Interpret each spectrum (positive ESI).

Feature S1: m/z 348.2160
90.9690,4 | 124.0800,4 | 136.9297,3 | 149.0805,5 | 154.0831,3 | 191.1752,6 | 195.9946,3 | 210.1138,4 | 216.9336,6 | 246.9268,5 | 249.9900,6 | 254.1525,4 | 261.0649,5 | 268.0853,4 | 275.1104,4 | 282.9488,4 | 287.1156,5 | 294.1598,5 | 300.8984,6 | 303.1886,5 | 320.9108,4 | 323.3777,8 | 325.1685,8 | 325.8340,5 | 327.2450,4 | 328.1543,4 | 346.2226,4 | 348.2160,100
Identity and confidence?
The ion is C18H31NNaO4+. This ion alone may not settle the call. Elutes at 247 s.

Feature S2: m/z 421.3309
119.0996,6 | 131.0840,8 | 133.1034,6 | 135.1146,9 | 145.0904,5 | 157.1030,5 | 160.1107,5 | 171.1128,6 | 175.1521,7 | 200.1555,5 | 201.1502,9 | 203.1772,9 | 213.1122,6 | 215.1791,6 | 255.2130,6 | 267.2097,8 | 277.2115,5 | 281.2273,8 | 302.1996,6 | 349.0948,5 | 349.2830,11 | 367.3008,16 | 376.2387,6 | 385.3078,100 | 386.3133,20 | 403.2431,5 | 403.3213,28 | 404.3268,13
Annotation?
Likely formula C26H44O4 ([M+H]+, ion C26H45O4+). Class: Steroids and steroid derivatives. Elutes at 267 s.
Chance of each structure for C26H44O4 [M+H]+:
  COC(=O)CCC(C)C1CCC2C3C(CCC12C)C1(C)CCC(O)CC1CC3(C)O 0.07
  Obeticholic acid, CCC1C(O)C2C3CCC(C(C)CCC(=O)O)C3(C)CCC2C2(C)CCC(O)CC12 0.07
  CCC1C(O)C2C3CCC(C(C)CCC(=O)O)C3C(C)CC2C2(C)CCC(O)CC12 0.06
  CCC1(O)CC2CC(O)CCC2(C)C2CCC3(C)C(C(C)CCC(=O)O)CCC3C21 0.05
  none of these 0.75
Peak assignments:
  201.1502 C11H21O3+
  213.1122 C11H17O4+
  215.1791 C16H23+
  367.3008 C26H39O+
  385.3078 C26H41O2+
  403.3213 C26H43O3+

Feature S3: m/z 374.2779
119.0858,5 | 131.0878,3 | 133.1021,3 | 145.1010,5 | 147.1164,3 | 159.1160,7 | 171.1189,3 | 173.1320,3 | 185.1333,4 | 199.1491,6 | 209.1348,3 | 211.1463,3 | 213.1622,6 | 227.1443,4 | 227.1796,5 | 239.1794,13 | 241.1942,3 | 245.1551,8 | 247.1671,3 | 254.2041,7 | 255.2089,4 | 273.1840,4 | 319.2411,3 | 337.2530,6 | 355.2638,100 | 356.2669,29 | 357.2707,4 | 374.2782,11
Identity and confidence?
Low-mass fragments fit 145.1010 C11H13+. Candidate ion formulas, none certain: C22H36N3O2+ (83% of fragment height). Elutes at 273 s.

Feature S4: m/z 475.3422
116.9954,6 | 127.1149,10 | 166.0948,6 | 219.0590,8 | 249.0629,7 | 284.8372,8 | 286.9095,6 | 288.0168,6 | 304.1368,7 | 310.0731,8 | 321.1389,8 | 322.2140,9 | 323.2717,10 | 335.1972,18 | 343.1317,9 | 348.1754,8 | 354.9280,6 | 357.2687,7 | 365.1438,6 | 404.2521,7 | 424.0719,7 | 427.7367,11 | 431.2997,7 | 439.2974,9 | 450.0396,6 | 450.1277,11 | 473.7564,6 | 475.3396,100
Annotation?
Tentative composition C29H47O5+. A better scan would help confirm this. Elutes at 276 s.

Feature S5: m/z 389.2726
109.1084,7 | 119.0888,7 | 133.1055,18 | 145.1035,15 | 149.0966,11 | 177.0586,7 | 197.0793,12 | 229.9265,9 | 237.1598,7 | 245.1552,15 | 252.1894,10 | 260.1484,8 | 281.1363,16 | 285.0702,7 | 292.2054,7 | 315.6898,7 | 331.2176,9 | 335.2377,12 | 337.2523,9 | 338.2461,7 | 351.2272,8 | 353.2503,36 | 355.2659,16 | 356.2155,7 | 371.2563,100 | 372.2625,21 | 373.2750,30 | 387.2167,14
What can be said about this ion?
Likely formula C24H36O4 ([M+H]+, ion C24H37O4+). A better scan would help confirm this. Elutes at 271 s.
Chance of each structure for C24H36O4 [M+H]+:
  3,12-Diketocholanic acid, CC(CCC(=O)O)C1CCC2C3CCC4CC(=O)CCC4(C)C3CC(=O)C12C 0.20
  3beta-Hydroxy-11-oxo-5beta-chol-8-en-24-oic Acid, CC(CCC(=O)O)C1CCC2C3=C(C(=O)CC21C)C1(C)CCC(O)CC1CC3 0.07
  3alpha-Hydroxy-15-oxo-5beta-chol-8-en-24-oic Acid, CC(CCC(=O)O)C1CC(=O)C2C3=C(CCC21C)C1(C)CCC(O)CC1CC3 0.04
  3beta-Hydroxy-7-oxochol-5-en-24-oic Acid, CC(CCC(=O)O)C1CCC2C3C(=O)C=C4CC(O)CCC4(C)C3CCC12C 0.03
  none of these 0.66
Peak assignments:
  149.0966 C10H13O+
  245.1552 C16H21O2+
  335.2377 C24H31O+
  353.2503 C24H33O2+
  371.2563 C24H35O3+

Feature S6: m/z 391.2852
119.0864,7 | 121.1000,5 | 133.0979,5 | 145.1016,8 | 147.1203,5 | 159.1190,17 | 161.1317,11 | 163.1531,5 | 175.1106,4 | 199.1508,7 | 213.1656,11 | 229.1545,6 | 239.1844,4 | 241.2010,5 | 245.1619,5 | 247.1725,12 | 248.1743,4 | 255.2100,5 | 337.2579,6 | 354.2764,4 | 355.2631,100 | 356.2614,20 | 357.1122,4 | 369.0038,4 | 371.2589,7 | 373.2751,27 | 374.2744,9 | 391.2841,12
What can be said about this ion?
The ion is C24H39O4+. A better scan would help confirm this. Elutes at 271 s.
Peak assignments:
  119.0864 C9H11+
  145.1016 C11H13+
  161.1317 C12H17+
  213.1656 C16H21+
  255.2100 C19H27+
  355.2631 C24H35O2+
  373.2751 C24H37O3+
  391.2841 C24H39O4+ precursor

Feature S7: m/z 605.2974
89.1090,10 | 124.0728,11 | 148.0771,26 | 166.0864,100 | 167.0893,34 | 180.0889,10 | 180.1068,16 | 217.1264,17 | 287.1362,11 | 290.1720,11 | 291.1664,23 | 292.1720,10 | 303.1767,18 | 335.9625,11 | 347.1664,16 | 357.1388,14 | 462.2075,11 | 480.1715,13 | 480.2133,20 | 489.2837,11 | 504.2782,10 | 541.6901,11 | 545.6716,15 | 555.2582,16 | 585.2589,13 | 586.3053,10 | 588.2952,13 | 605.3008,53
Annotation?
Likely formula C33H40N4O7 ([M+H]+, ion C33H41N4O7+). Class: Tetrapyrroles and derivatives. A better scan would help confirm this. Elutes at 247 s.
Peak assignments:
  148.0771 C9H10NO+
  166.0864 C9H12NO2+
  287.1362 C11H19N4O5+
  290.1720 C12H24N3O5+
  291.1664 C11H23N4O5+
  303.1767 C22H23O+
  347.1664 C23H23O3+
  357.1388 C14H21N4O7+
  462.2075 C31H28NO3+
  480.2133 C26H30N3O6+
  504.2782 C31H38NO5+
  555.2582 C32H35N4O5+
  605.3008 C33H41N4O7+ precursor

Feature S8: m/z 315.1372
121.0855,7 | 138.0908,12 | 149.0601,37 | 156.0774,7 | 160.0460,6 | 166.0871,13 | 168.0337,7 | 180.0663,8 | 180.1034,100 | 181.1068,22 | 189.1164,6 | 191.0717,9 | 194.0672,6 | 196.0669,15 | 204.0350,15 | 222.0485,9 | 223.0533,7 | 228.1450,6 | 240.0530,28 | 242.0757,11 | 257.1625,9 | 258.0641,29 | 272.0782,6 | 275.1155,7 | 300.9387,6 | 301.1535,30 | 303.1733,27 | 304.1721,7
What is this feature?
Likely formula C17H18N2O4 ([M+H]+, ion C17H19N2O4+). A better scan would help confirm this. Elutes at 279 s.
Peak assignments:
  121.0855 C5H13O3+
  138.0908 C8H12NO+
  149.0601 C9H9O2+
  166.0871 C9H12NO2+
  180.0663 C9H10NO3+
  180.1034 C10H14NO2+
  191.0717 C11H11O3+

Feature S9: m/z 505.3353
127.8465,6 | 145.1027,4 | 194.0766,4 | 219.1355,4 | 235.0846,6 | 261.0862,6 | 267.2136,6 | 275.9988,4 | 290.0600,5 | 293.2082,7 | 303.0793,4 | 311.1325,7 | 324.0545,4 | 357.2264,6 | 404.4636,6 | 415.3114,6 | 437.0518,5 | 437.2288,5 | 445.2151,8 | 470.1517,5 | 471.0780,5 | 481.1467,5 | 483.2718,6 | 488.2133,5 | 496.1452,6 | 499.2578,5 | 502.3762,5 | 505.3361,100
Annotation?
Tentative composition C24H50NaO9+. This ion alone may not settle the call. Elutes at 254 s.

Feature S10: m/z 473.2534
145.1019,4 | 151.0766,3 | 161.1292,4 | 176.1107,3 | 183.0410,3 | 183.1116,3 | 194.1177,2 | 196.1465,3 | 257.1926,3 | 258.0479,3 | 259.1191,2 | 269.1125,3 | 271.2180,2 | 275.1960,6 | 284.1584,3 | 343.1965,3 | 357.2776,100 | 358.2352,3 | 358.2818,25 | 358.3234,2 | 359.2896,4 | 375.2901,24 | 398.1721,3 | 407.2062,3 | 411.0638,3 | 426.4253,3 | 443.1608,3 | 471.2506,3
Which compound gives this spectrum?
The ion is C24H41O7S+. A better scan would help confirm this. Much of the strong signal is not assigned to this ion. Elutes at 264 s.

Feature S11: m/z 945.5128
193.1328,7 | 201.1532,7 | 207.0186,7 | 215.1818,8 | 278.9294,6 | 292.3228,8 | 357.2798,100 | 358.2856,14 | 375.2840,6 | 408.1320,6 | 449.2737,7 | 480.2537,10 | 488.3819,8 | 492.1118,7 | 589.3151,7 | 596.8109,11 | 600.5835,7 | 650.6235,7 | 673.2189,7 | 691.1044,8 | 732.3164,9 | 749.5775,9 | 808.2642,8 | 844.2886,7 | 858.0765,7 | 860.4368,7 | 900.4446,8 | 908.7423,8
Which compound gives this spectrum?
Tentative composition C48H81O14S2+. A better scan would help confirm this. Elutes at 265 s.
Peak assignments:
  215.1818 C13H27S+
  278.9294 C3H3O13S+
  589.3151 C33H49O7S+
  749.5775 C45H81O6S+

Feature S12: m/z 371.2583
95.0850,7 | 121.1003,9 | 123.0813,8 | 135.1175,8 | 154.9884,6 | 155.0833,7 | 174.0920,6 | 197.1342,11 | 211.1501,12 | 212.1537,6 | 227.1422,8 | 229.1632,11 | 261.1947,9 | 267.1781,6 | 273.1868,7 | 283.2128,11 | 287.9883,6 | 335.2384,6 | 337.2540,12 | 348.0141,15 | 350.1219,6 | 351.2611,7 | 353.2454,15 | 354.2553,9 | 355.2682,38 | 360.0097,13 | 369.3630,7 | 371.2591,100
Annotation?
Tentative composition C24H35O3+. Elutes at 270 s.

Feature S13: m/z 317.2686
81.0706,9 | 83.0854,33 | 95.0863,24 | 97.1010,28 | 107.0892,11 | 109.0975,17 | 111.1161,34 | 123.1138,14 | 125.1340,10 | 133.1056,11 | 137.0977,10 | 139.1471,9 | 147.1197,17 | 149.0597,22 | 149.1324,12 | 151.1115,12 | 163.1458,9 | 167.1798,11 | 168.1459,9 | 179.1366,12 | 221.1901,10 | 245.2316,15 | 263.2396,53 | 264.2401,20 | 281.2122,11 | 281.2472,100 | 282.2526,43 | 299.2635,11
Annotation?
The ion is C18H37O4+. A better scan would help confirm this. Elutes at 284 s.

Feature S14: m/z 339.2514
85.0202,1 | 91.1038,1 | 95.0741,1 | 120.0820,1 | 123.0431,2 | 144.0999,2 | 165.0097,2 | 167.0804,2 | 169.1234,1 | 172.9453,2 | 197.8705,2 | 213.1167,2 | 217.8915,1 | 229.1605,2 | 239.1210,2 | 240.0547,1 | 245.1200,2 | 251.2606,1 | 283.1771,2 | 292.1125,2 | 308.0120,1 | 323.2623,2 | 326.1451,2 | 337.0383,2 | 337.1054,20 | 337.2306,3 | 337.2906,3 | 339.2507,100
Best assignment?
Tentative composition C18H36NaO4+. A better scan would help confirm this. Elutes at 283 s.

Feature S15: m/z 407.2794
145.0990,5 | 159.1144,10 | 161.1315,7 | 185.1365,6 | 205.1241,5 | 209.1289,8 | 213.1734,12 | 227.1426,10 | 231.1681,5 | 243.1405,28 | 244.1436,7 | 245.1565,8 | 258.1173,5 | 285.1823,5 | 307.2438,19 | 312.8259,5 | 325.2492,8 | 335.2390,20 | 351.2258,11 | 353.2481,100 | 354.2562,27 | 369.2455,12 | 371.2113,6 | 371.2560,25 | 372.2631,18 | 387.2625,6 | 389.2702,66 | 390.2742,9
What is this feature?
[M+H]+ of C24H38O5; best candidate, uncertain: 3-alpha-7-beta-12-keto, CC(CCC(=O)O)C1CCC2C3C(O)CC4CC(O)CCC4(C)C3CC(=O)C12C. Class: Steroids and steroid derivatives. Elutes at 254 s.
Chance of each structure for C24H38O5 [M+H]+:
  3-alpha-7-beta-12-keto, CC(CCC(=O)O)C1CCC2C3C(O)CC4CC(O)CCC4(C)C3CC(=O)C12C 0.55
  3alpha,12beta-Dihydroxy-11-oxo-5beta-cholan-24-oic Acid, CC(CCC(=O)O)C1CCC2C3CCC4CC(O)CCC4(C)C3C(=O)C(O)C12C 0.05
  CC(CCC(=O)O)C1CC(=O)C2C3CCC4CC(O)CCC4(C)C3CC(O)C12C 0.04
  none of these 0.36
Peak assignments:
  161.1315 C12H17+
  205.1241 C13H17O2+
  307.2438 C23H31+
  335.2390 C24H31O+
  353.2481 C24H33O2+
  371.2560 C24H35O3+
  389.2702 C24H37O4+

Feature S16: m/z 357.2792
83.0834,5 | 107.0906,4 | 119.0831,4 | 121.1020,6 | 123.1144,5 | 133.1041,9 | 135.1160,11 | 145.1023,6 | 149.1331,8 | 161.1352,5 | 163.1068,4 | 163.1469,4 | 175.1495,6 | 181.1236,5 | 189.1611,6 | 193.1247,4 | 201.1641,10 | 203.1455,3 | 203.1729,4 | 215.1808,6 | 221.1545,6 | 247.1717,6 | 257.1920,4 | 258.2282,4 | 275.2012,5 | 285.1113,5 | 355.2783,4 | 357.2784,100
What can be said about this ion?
The ion is C24H37O2+. May be an in-source fragment. Elutes at 261 s.

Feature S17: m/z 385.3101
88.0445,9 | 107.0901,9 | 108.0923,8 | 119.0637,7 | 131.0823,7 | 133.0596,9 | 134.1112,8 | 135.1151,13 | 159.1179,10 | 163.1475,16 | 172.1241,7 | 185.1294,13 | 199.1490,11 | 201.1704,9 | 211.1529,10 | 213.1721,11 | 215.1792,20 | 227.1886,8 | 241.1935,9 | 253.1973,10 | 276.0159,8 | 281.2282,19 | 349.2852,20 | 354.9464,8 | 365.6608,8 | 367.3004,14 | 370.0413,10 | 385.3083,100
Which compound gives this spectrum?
Tentative composition C26H41O2+. Elutes at 267 s.

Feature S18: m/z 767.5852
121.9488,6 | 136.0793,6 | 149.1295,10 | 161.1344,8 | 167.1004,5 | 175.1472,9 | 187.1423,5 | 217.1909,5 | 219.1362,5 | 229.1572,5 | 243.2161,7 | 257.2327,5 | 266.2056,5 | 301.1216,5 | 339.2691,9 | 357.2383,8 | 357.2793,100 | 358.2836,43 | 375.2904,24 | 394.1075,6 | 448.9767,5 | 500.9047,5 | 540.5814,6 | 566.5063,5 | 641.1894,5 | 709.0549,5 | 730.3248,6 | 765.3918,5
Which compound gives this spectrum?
Likely CC(CCC(=O)OC1CCC2(C)C(C1)CC(O)C1C2CCC2(C)C(C(C)CCC(=O)O)CCC12)C1CCC2C3CC(O)C4CC(O)CCC4(C)C3CCC12C or a close isomer (C48H78O7, [M+H]+). Class: Steroids and steroid derivatives. Elutes at 281 s.
Peak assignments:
  175.1472 C13H19+
  229.1572 C16H21O+
  301.1216 C21H17O2+
  339.2691 C24H35O+
  357.2793 C24H37O2+
  375.2904 C24H39O3+

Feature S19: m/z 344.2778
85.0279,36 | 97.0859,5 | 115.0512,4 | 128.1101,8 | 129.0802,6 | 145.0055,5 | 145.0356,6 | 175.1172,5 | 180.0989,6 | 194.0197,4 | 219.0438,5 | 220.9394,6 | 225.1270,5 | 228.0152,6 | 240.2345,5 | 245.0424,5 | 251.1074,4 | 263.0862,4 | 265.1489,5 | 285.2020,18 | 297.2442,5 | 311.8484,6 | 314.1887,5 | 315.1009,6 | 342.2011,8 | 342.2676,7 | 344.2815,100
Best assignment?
The ion is C19H38NO4+. A better scan would help confirm this. Elutes at 296 s.

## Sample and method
Source: Homo sapiens
MS platform: impact
Sample: time: day 6; material: feces; extract: ethanol-water (9:1); clinical group: healthy; method: C18 reverse phase, ESI positive, Maxis Impact HD
Project: Malawi Legume Study
Repository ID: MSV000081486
